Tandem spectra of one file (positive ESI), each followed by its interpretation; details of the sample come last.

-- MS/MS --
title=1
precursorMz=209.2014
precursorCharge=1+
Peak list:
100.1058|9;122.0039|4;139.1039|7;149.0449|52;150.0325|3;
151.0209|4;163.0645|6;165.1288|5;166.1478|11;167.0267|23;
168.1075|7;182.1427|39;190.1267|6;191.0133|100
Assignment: Best ion formula, uncertain: C13H25N2+. A better scan would help confirm this. Some main peaks are unassigned, so the spectrum may be mixed. It comes off at 537 s.

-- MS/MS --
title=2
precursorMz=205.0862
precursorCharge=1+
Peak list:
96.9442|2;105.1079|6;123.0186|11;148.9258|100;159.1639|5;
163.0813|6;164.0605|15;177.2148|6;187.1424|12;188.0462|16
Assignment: Best ion formula, uncertain: C12H13O3+. A better scan would help confirm this. Some main peaks are unassigned, so the spectrum may be mixed. It comes off at 542 s.

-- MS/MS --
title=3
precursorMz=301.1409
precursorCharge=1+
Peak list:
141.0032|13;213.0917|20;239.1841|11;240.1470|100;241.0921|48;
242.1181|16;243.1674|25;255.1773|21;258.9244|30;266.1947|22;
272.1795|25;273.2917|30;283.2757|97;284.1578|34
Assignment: Best ion formula, uncertain: C16H22NaO4+. A better scan would help confirm this. Some main peaks are unassigned, so the spectrum may be mixed. It comes off at 543 s.

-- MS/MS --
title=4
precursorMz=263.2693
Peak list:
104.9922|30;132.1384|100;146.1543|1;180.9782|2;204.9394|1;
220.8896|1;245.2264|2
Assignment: Best ion formula, uncertain: C14H35N2O2+. A better scan would help confirm this. It comes off at 547 s.
Annotated peaks: 132.1384 = C7H18NO+

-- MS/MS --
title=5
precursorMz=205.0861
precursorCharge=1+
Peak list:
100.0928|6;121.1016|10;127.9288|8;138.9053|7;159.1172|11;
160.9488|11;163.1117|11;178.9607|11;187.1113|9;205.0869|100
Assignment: Best ion formula, uncertain: C12H13O3+. A better scan would help confirm this. It comes off at 564 s.

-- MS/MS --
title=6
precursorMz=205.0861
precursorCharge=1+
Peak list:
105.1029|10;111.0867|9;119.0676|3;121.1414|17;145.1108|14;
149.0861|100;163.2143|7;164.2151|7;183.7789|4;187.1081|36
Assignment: Best ion formula, uncertain: C12H13O3+. A better scan would help confirm this. Some main peaks are unassigned, so the spectrum may be mixed. It comes off at 566 s.

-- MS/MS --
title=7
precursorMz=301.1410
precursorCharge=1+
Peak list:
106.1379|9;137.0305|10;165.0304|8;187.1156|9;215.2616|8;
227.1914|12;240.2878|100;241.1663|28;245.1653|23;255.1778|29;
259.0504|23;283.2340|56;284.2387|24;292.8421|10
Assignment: The ion is C16H22NaO4+. This ion alone may not settle the call. Some main peaks are unassigned, so the spectrum may be mixed. It comes off at 567 s.

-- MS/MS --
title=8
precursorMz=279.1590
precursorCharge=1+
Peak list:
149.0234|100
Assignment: C16H23O4+; most likely C16H22O4 as [M+H]+. No structure assigned. Likely class: Benzene and substituted derivatives. A better scan would help confirm this. It comes off at 570 s.
Annotated peaks: 149.0234 = C8H5O3+
Possible structures for C16H22O4 [M+H]+ (probability): Dibutyl phthalate, CCCCOC(=O)c1ccccc1C(=O)OCCCC (0.29); Octyl hydrogen phthalate, CCCCCCCCOC(=O)c1ccccc1C(=O)O (0.06); Diisobutyl phthalate, CC(C)COC(=O)c1ccccc1C(=O)OCC(C)C (0.04); not listed (0.61)

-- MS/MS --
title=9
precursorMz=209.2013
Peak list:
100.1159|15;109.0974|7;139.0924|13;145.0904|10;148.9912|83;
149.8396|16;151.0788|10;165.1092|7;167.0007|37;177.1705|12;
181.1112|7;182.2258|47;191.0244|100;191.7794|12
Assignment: Best ion formula, uncertain: C13H25N2+. A better scan would help confirm this. Some main peaks are unassigned, so the spectrum may be mixed. It comes off at 573 s.

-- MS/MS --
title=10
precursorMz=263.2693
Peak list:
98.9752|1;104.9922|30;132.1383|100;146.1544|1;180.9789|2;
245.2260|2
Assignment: Best ion formula, uncertain: C14H35N2O2+. A better scan would help confirm this. It comes off at 573 s.
Annotated peaks: 132.1383 = C7H18NO+

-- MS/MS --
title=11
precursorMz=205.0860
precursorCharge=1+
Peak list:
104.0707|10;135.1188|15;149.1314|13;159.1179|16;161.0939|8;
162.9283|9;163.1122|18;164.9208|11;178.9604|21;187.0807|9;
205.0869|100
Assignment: Best ion formula, uncertain: C12H13O3+. A better scan would help confirm this. It comes off at 576 s.

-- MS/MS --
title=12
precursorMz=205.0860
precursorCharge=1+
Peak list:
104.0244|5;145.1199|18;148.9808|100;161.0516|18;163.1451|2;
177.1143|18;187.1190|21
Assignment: Best ion formula, uncertain: C12H13O3+. A better scan would help confirm this. Some main peaks are unassigned, so the spectrum may be mixed. It comes off at 578 s.

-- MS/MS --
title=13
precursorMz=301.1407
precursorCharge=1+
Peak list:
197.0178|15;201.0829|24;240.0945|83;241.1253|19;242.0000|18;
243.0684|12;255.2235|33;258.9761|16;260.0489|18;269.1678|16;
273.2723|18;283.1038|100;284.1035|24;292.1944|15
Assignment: The ion is C16H22NaO4+. This ion alone may not settle the call. Some main peaks are unassigned, so the spectrum may be mixed. It comes off at 579 s.

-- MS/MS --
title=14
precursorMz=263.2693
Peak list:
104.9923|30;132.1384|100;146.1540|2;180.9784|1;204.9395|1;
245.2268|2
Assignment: Best ion formula, uncertain: C14H35N2O2+. A better scan would help confirm this. It comes off at 584 s.
Annotated peaks: 132.1384 = C7H18NO+

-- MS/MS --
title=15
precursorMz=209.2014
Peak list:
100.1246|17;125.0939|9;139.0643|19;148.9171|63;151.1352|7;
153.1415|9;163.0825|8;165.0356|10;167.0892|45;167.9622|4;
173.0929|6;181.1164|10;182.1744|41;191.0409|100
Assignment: Best ion formula, uncertain: C13H25N2+. A better scan would help confirm this. Some main peaks are unassigned, so the spectrum may be mixed. It comes off at 586 s.

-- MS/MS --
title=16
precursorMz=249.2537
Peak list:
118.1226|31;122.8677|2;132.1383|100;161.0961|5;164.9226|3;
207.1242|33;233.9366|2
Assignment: Fragments with one fitting formula: 132.1383 C7H18NO+, 118.1226 C6H16NO+. No confident formula. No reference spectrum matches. It comes off at 586 s.

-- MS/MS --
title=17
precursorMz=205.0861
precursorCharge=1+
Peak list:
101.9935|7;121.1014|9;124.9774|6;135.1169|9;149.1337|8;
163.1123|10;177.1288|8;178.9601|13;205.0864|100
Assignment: Best ion formula, uncertain: C12H13O3+. A better scan would help confirm this. It comes off at 588 s.

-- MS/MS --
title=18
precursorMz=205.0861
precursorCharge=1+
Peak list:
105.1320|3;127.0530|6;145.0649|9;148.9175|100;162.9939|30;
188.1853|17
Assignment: Best ion formula, uncertain: C12H13O3+. A better scan would help confirm this. Some main peaks are unassigned, so the spectrum may be mixed. It comes off at 590 s.

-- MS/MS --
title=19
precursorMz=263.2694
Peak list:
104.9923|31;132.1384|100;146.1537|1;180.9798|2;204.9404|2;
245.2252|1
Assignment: Best ion formula, uncertain: C14H35N2O2+. A better scan would help confirm this. It comes off at 596 s.
Annotated peaks: 132.1384 = C7H18NO+

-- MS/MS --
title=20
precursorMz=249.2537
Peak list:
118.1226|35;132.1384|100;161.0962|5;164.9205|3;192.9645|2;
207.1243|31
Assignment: Fragments with one fitting formula: 132.1384 C7H18NO+, 118.1226 C6H16NO+. No confident formula. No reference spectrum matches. It comes off at 598 s.

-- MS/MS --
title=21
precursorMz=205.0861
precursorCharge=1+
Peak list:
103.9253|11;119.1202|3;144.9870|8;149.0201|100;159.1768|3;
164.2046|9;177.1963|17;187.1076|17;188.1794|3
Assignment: Best ion formula, uncertain: C12H13O3+. A better scan would help confirm this. Some main peaks are unassigned, so the spectrum may be mixed. It comes off at 602 s.

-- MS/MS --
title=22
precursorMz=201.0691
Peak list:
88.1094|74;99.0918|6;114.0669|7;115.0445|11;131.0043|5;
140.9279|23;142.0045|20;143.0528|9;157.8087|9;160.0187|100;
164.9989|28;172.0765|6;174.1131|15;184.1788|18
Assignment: Fragments with one fitting formula: 99.0918 C5H11N2+. No confident formula. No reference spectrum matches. It comes off at 606 s.

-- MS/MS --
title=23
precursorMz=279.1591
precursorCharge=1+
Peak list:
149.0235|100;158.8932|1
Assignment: C16H23O4+; most likely C16H22O4 as [M+H]+. No structure assigned. Likely class: Benzene and substituted derivatives. It comes off at 607 s.
Annotated peaks: 149.0235 = C8H5O3+
Possible structures for C16H22O4 [M+H]+ (probability): Dibutyl phthalate, CCCCOC(=O)c1ccccc1C(=O)OCCCC (0.26); Diisobutyl phthalate, CC(C)COC(=O)c1ccccc1C(=O)OCC(C)C (0.07); Octyl hydrogen phthalate, CCCCCCCCOC(=O)c1ccccc1C(=O)O (0.06); not listed (0.61)

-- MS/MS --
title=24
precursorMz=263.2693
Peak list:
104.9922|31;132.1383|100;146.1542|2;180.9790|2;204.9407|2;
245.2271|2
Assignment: Best ion formula, uncertain: C14H35N2O2+. A better scan would help confirm this. It comes off at 609 s.
Annotated peaks: 132.1383 = C7H18NO+

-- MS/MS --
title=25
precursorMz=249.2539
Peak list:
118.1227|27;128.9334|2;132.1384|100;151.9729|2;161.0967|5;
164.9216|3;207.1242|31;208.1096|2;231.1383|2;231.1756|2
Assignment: Fragments with one fitting formula: 132.1384 C7H18NO+, 118.1227 C6H16NO+. No confident formula. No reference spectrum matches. It comes off at 611 s.

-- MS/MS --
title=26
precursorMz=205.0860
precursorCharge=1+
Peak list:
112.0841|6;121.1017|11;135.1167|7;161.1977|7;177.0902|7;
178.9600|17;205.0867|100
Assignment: Best ion formula, uncertain: C12H13O3+. A better scan would help confirm this. It comes off at 612 s.

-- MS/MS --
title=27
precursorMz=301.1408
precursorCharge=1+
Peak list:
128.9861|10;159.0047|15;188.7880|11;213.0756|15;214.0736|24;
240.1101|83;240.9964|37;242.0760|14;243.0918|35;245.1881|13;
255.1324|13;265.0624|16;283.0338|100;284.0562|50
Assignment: Best ion formula, uncertain: C16H22NaO4+. Some main peaks are unassigned, so the spectrum may be mixed. It comes off at 615 s.

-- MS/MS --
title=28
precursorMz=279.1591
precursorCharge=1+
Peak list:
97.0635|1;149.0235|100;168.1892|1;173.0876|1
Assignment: C16H23O4+; most likely C16H22O4 as [M+H]+. No structure assigned. Likely class: Benzene and substituted derivatives. It comes off at 619 s.
Annotated peaks: 149.0235 = C8H5O3+
Possible structures for C16H22O4 [M+H]+ (probability): Diisobutyl phthalate, CC(C)COC(=O)c1ccccc1C(=O)OCC(C)C (0.26); Octyl hydrogen phthalate, CCCCCCCCOC(=O)c1ccccc1C(=O)O (0.06); Dibutyl phthalate, CCCCOC(=O)c1ccccc1C(=O)OCCCC (0.06); not listed (0.62)

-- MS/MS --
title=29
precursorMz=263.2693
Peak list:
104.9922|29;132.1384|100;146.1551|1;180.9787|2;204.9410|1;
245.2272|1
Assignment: Best ion formula, uncertain: C14H35N2O2+. A better scan would help confirm this. It comes off at 620 s.
Annotated peaks: 132.1384 = C7H18NO+

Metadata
Mass spectrometer: LTQ Velos ETD
Run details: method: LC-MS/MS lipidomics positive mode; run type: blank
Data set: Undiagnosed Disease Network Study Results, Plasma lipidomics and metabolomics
